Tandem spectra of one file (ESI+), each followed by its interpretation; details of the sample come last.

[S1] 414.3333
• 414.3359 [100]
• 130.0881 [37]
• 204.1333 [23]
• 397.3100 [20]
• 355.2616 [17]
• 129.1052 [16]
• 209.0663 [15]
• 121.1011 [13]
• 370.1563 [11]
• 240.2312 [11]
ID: Best ion formula, uncertain: C22H44N3O4+. This scan alone may not settle the call. Retention 368 s.

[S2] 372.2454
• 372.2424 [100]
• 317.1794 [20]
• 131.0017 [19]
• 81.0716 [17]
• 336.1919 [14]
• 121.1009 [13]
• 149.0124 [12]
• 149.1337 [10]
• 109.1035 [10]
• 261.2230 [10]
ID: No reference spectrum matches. No confident formula. Fragments with one fitting formula: 121.1009 C9H13+. Retention 516 s.

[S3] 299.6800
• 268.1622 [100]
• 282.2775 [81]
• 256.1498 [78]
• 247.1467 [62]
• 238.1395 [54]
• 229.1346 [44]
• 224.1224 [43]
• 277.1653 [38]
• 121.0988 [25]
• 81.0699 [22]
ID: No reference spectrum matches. No confident formula. Fragments with one fitting formula: 81.0699 C6H9+. Retention 419 s.

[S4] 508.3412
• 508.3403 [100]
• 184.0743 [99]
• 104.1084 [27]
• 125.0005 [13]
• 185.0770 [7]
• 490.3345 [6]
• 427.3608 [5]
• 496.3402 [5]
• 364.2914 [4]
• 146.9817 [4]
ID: Likely the lipid LPC 17:1 (C25H50NO7P, [M+H]+). Confidence 0.74. Retention 443 s.
Peak formulas, by exact mass: 125.0005 C2H6O4P+; 184.0743 C5H15NO4P+; 508.3403 C25H51NO7P+ precursor

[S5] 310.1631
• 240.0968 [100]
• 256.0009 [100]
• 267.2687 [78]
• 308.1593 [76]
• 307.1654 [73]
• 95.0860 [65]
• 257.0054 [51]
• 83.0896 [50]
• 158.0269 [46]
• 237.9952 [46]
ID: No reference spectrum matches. No confident formula. Fragments with one fitting formula: 95.0860 C7H11+. Retention 507 s.

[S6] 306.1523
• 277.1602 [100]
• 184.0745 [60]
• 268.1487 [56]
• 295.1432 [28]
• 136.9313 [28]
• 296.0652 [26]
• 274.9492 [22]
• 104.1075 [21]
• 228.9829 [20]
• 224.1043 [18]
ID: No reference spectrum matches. No confident formula. Fragments with one fitting formula: 104.1075 C5H14NO+. Often a marker: 104.1075 (choline); isomers are possible. Retention 454 s.

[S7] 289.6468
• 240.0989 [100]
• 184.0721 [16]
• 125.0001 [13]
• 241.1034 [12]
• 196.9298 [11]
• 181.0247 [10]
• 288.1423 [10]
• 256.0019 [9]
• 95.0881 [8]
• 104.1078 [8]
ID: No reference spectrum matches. No confident formula. Retention 460 s.

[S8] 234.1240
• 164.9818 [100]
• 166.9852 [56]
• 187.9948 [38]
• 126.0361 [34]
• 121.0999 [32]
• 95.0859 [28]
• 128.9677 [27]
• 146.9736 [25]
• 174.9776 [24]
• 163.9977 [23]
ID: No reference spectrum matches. No confident formula. Fragments with one fitting formula: 95.0859 C7H11+. Retention 530 s.

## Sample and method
Organism: Mus musculus
Mass spectrometer: maXis
Preparation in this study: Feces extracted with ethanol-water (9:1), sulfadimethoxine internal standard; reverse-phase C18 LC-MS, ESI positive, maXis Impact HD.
Run details: time: 11 months; health: NASH, obesity, HCC; antibiotics: none; treatment: high-fat diet; method: reverse phase C18, ESI positive, maXis Impact HD; genotype: wild type; extract: ethanol-water (9:1); material: feces; strain: C57Bl/6
Study: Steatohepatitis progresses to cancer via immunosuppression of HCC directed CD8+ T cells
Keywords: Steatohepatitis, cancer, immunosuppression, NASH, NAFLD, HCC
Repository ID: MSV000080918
